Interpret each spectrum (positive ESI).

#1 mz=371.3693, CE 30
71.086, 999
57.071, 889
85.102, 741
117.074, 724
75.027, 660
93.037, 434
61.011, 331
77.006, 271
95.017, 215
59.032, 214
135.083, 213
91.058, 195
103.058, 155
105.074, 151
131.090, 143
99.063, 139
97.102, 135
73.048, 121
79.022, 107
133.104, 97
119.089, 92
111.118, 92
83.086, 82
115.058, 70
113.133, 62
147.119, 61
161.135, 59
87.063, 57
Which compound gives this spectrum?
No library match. No formula scored well. Low-mass fragments fit 113.133 C8H17+, 111.118 C8H15+, 97.102 C7H13+, 85.102 C6H13+, 83.086 C6H11+, 71.086 C5H11+. RT = 22.0 min

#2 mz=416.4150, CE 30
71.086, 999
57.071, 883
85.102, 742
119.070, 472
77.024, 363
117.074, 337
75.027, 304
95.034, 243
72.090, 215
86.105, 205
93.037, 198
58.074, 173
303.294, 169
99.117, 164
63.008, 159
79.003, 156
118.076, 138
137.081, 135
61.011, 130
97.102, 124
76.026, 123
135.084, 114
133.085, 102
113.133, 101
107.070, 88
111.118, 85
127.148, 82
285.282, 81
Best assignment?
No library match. No formula scored well. Low-mass fragments fit 119.070 C5H11O3+, 113.133 C8H17+, 111.118 C8H15+, 99.117 C7H15+, 97.102 C7H13+, 85.102 C6H13+, 77.024 C2H5O3+, 71.086 C5H11+. RT = 22.1 min

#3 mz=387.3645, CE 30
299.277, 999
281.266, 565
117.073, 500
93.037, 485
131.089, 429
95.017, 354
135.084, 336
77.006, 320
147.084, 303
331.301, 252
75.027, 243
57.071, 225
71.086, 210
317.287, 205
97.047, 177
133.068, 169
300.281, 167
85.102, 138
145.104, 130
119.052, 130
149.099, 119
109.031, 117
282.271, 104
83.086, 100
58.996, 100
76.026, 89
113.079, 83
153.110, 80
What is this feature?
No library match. No formula scored well. Low-mass fragments fit 85.102 C6H13+, 83.086 C6H11+, 71.086 C5H11+. RT = 21.7 min

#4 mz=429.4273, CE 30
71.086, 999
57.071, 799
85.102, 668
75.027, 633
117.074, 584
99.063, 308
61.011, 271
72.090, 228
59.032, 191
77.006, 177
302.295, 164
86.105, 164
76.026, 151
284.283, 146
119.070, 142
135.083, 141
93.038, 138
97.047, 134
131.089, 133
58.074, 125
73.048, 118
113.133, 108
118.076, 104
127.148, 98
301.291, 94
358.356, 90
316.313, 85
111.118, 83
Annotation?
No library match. No formula scored well. Low-mass fragments fit 127.148 C9H19+, 119.070 C5H11O3+, 113.133 C8H17+, 111.118 C8H15+, 85.102 C6H13+, 71.086 C5H11+. RT = 22.0 min

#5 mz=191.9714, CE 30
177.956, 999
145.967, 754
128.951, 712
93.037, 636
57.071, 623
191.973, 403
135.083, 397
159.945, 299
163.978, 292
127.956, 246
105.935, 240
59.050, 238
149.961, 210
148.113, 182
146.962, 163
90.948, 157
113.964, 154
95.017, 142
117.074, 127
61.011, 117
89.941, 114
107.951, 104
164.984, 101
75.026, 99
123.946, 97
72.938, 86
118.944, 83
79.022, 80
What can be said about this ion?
Likely inorganic or metal-containing ion. RT = 21.9 min

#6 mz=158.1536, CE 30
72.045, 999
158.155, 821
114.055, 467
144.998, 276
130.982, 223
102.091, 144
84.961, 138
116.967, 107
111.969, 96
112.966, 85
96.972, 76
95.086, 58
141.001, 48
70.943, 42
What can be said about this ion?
Likely formula C9H19NO ([M+H]+, ion C9H20NO+). RT = 21.9 min

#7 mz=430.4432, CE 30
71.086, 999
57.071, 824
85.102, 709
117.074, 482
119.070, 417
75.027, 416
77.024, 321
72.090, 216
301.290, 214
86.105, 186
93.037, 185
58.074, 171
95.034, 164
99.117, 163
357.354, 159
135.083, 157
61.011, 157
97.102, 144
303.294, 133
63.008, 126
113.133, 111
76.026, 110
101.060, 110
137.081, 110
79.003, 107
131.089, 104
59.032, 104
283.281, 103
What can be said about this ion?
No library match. No formula scored well. Low-mass fragments fit 119.070 C5H11O3+, 113.133 C8H17+, 101.060 C5H9O2+, 99.117 C7H15+, 97.102 C7H13+, 85.102 C6H13+, 77.024 C2H5O3+, 71.086 C5H11+. RT = 22.1 min

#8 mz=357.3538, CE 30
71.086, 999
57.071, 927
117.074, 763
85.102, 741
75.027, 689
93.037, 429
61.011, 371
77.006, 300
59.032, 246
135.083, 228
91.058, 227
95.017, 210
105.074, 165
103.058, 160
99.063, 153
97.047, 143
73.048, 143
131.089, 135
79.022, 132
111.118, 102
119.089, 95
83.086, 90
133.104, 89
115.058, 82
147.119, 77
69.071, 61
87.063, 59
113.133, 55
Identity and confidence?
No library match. No formula scored well. Low-mass fragments fit 113.133 C8H17+, 111.118 C8H15+, 85.102 C6H13+, 83.086 C6H11+, 71.086 C5H11+, 69.071 C5H9+. RT = 21.9 min

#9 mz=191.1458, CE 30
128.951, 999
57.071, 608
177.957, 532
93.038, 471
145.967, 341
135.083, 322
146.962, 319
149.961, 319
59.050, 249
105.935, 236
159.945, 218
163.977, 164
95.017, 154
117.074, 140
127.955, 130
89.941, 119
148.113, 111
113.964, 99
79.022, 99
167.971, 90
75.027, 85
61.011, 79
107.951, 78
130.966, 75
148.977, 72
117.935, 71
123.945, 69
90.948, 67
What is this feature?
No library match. No formula scored well. Mass differences fit C4H8 to 135.083. RT = 22.0 min

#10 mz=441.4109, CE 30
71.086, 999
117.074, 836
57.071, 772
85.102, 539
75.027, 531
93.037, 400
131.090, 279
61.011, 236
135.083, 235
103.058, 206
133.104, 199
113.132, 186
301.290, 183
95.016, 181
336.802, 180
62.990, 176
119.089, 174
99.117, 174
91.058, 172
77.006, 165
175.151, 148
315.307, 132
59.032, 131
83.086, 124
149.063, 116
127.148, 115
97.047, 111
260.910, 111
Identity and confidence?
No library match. No formula scored well. Low-mass fragments fit 127.148 C9H19+, 99.117 C7H15+, 85.102 C6H13+, 83.086 C6H11+, 71.086 C5H11+. RT = 21.6 min

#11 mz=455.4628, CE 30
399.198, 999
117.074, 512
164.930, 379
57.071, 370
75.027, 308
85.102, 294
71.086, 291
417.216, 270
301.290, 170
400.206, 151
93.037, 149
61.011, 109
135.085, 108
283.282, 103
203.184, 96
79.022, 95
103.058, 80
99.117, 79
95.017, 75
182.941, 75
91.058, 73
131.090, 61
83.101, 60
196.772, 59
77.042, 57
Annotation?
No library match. No formula scored well. Low-mass fragments fit 99.117 C7H15+, 85.102 C6H13+, 71.086 C5H11+. RT = 21.7 min

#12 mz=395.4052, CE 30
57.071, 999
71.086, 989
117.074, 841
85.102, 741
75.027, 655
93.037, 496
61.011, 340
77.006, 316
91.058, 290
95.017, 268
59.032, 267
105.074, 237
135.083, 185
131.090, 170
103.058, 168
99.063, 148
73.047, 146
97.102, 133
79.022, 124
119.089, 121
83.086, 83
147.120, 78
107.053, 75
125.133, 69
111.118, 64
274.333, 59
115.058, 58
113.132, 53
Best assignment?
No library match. No formula scored well. Low-mass fragments fit 125.133 C9H17+, 111.118 C8H15+, 97.102 C7H13+, 85.102 C6H13+, 83.086 C6H11+, 71.086 C5H11+. RT = 22.0 min

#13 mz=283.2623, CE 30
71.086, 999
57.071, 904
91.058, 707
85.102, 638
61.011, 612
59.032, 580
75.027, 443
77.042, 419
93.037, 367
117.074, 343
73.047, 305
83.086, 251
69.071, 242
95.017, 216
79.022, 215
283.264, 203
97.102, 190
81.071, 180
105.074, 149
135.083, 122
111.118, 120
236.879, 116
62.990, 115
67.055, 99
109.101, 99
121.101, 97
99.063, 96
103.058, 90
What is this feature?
Composition C18H35O2+; not identified further. Much of the strong signal is not assigned to this ion. RT = 21.9 min

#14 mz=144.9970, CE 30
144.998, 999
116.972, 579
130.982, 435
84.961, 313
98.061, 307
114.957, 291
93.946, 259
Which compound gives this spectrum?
Likely inorganic or metal-containing ion. RT = 21.9 min

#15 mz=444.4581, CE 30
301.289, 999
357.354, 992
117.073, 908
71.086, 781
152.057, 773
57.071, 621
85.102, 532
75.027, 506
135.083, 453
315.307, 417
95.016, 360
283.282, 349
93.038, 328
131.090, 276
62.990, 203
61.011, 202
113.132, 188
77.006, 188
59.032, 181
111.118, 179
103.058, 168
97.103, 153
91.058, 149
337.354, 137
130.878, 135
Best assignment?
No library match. No formula scored well. Low-mass fragments fit 111.118 C8H15+, 85.102 C6H13+, 71.086 C5H11+. RT = 21.8 min

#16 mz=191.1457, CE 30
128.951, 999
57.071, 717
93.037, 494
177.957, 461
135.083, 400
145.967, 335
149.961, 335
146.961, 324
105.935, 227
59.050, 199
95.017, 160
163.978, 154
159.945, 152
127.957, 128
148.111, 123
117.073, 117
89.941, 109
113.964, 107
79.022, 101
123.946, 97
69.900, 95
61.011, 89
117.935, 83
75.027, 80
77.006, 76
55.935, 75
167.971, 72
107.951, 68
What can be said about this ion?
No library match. No formula scored well. Mass differences fit C4H8 to 135.083. Low-mass fragments fit 59.050 C3H7O+. RT = 21.7 min

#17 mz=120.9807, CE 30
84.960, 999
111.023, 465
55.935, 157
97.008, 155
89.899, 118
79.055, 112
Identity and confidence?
Reads as calcium adduct ion (CaC2H4NONa+). This scan alone may not settle the call. RT = 22.1 min

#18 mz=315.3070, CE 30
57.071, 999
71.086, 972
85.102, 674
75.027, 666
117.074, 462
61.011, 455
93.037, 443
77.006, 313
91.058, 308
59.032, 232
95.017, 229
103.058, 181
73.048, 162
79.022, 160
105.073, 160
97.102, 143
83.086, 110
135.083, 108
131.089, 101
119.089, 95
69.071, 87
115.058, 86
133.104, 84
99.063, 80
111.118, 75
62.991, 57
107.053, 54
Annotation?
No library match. No formula scored well. Low-mass fragments fit 111.118 C8H15+, 97.102 C7H13+, 85.102 C6H13+, 83.086 C6H11+, 71.086 C5H11+, 69.071 C5H9+. RT = 22.0 min

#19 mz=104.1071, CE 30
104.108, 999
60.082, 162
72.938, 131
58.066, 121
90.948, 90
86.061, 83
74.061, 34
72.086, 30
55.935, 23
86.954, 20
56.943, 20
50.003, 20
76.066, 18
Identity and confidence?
Best ion formula, uncertain: C5H14NO+. This spectrum alone may not be enough to confirm it. RT = 21.8 min

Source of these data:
Sample origin: Homo sapiens
Instrument: Agilent 6545 QTOF
Sample metadata: genotype: KDM2B knockdown (shKDM2B); extract: 80% methanol; material: breast cancer cells; strain: MDA-MB-231; chromatography: Reversed phase; Agilent InfityLab Poroshell 120 SB-C18 (100 x 2.1mm, 2.7um)
Study: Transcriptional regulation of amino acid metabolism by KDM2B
